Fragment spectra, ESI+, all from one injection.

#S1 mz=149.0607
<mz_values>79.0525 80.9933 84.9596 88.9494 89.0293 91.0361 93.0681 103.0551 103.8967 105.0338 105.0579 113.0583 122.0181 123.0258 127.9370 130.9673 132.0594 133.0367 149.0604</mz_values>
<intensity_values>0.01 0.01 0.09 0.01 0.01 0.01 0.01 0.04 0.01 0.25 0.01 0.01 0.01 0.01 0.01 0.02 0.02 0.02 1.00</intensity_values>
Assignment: Neutral losses: CH2O2 to 103.0551. Ion formula probably C9H9O2+. Observed at 67 s.

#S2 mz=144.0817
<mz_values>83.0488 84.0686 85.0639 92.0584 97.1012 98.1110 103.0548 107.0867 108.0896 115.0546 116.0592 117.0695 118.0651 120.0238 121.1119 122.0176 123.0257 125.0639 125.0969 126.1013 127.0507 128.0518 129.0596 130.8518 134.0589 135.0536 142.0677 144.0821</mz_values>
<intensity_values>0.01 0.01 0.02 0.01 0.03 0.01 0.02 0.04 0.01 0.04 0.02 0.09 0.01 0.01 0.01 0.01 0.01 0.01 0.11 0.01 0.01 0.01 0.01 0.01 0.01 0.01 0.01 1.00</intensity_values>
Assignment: Ion formula probably C10H10N+. This scan alone may not settle the call. Observed at 154 s.

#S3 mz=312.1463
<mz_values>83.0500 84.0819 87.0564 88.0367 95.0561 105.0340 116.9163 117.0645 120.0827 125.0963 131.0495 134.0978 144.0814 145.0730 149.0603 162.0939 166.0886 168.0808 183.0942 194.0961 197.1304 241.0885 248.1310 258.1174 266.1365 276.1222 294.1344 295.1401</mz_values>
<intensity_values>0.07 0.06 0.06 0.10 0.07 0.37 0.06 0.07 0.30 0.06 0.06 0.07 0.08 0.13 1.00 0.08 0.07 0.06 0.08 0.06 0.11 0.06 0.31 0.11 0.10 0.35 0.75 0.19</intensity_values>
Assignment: Neutral losses: CH2O2 + H2O to 248.1310. Likely formula C15H21NO6 ([M+H]+, ion C15H22NO6+). This scan alone may not settle the call. Observed at 154 s.
Possible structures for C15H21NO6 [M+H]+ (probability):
  CC1OC(O)(CNC(Cc2ccccc2)C(=O)O)C(O)C1O (in silico), p=0.11
  none of these, p=0.89

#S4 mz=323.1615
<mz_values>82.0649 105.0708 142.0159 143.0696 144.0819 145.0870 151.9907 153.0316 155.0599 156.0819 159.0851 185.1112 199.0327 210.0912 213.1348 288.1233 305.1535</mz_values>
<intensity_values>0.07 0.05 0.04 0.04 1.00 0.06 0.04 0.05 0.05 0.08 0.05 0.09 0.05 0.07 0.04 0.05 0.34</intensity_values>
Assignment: Neutral losses: H2O to 305.1535. Likely formula C16H22N2O5 ([M+H]+, ion C16H23N2O5+). This scan alone may not settle the call. Observed at 158 s.
Possible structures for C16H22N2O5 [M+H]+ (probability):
  OCC1OC(O)C(NCCc2c[nH]c3ccccc23)C(O)C1O (in silico), p=0.06
  NCCc1cn(C2OC(CO)C(O)C(O)C2O)c2ccccc12, p=0.05
  none of these, p=0.89

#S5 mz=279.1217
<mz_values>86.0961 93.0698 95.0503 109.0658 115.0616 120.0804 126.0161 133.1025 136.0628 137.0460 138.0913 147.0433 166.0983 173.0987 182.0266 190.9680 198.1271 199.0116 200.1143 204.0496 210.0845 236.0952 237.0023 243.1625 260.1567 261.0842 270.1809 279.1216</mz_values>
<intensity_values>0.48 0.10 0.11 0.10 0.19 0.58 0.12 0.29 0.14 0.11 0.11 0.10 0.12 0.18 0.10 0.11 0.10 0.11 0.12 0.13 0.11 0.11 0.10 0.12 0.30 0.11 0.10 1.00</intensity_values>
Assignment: By mass alone: 133.1025 C10H13+, 109.0658 C7H9O+, 95.0503 C6H7O+, 93.0698 C7H9+, 86.0961 C5H12N+. No confident formula. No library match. Observed at 166 s.

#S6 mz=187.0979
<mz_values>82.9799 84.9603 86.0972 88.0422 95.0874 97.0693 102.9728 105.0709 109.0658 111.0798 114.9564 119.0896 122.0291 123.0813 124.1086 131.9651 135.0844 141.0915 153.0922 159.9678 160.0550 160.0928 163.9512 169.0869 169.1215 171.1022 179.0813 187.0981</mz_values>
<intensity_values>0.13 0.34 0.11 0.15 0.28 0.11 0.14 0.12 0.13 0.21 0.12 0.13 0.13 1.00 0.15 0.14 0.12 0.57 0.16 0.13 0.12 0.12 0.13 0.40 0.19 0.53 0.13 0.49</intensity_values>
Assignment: Neutral losses: H2O to 169.0869, CH2O2 + H2O to 123.0813. By mass alone: 123.0813 C8H11O+, 109.0658 C7H9O+. No confident formula. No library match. Observed at 169 s.

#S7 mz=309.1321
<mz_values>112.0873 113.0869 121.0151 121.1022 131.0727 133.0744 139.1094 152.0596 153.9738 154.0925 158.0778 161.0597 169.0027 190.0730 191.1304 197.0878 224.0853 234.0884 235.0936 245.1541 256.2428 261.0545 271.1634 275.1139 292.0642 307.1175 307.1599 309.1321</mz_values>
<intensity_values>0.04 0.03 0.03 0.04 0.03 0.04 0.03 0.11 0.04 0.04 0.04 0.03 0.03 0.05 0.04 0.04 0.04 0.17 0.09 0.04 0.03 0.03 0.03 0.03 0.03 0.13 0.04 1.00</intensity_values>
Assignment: By mass alone: 121.1022 C9H13+. No confident formula. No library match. Observed at 169 s.

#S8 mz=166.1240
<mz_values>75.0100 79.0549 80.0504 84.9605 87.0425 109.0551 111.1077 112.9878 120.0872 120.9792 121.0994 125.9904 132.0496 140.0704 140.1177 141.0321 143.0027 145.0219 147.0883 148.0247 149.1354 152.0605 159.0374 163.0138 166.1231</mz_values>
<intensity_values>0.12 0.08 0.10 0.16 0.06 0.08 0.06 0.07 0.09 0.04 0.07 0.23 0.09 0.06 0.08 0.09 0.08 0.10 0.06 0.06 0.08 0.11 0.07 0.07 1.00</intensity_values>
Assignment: Ion formula probably C10H16NO+. This scan alone may not settle the call. Observed at 170 s.

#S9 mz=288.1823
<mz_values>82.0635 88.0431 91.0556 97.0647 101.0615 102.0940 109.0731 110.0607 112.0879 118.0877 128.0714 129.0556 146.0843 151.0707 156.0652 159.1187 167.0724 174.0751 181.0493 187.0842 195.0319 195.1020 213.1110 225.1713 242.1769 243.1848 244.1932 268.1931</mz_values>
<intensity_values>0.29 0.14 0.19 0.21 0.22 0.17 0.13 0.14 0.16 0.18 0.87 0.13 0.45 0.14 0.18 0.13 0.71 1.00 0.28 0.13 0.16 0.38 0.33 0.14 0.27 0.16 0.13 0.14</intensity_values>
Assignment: Neutral losses: CO2 to 244.1932, CH2O2 to 242.1769. Ion formula probably C14H26NO5+. This scan alone may not settle the call. Observed at 170 s.

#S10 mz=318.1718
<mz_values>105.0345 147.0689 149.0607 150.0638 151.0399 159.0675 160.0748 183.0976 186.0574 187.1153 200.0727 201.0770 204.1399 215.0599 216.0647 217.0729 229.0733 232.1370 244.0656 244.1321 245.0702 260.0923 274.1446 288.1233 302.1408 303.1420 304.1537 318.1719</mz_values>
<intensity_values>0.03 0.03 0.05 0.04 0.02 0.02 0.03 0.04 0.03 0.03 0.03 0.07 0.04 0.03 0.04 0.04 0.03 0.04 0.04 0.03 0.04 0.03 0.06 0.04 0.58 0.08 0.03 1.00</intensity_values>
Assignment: Ion formula probably C18H24NO4+. Observed at 180 s.

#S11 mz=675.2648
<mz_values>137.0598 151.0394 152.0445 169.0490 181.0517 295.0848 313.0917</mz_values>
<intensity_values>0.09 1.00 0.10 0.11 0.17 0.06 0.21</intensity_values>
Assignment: Tentatively COc1cc(CC(CO)C(CO)Cc2ccc(OC3OC(COC(=O)c4ccc(O)c(OC)c4)C(O)C(O)C3O)c(OC)c2)ccc1O or a related isomer (C34H42O14, [M+H]+). Observed at 185 s.
Possible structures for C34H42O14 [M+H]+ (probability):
  COc1cc(CC(CO)C(CO)Cc2ccc(OC3OC(COC(=O)c4ccc(O)c(OC)c4)C(O)C(O)C3O)c(OC)c2)ccc1O, p=0.41
  none of these, p=0.59

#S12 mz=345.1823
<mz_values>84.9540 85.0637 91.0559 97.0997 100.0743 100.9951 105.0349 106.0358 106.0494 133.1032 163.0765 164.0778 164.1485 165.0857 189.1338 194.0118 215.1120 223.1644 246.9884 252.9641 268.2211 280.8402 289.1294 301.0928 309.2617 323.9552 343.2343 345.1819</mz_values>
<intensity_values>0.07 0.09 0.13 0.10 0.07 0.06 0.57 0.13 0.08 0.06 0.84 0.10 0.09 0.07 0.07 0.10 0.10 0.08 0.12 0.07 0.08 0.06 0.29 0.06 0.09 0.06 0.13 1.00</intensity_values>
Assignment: Ion formula probably C19H25N2O4+. Observed at 309 s.

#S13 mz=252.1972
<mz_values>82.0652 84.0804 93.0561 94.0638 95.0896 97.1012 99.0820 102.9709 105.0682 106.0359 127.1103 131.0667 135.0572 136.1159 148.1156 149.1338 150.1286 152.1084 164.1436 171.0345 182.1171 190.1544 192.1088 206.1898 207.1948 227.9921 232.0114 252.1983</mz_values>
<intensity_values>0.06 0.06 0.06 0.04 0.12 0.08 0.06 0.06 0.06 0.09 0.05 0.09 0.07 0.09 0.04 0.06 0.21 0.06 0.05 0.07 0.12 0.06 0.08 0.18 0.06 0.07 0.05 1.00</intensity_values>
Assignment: Ion formula probably C15H26NO2+. Observed at 323 s.

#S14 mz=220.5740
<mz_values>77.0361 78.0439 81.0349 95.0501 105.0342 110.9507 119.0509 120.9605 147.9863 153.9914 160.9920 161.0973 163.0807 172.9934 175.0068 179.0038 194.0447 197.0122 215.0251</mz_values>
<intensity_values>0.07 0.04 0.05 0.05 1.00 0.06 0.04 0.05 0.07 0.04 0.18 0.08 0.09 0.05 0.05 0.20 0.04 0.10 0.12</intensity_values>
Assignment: No confident formula. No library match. Observed at 324 s.

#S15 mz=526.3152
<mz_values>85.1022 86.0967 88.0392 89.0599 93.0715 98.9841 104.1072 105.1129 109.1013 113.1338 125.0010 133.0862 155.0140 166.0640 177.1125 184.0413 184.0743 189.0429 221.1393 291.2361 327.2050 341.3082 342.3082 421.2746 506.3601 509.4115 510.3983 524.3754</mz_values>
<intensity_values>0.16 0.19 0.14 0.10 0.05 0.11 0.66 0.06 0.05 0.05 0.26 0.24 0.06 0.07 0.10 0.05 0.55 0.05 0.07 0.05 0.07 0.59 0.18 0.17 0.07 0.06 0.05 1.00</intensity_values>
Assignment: The ion is C24H49NO9P+. Likely class: Glycerophospholipids. Observed at 350 s.

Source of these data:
Source: Homo sapiens
MS platform: maXis
Preparation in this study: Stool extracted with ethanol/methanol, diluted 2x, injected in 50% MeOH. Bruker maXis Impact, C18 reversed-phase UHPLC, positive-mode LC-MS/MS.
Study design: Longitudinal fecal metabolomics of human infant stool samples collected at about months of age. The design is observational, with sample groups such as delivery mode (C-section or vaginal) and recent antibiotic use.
Run details: treatment: antibiotic use within <6 months; extract: 90% EtOH; clinical group: vaginal birth; material: stool
Dataset: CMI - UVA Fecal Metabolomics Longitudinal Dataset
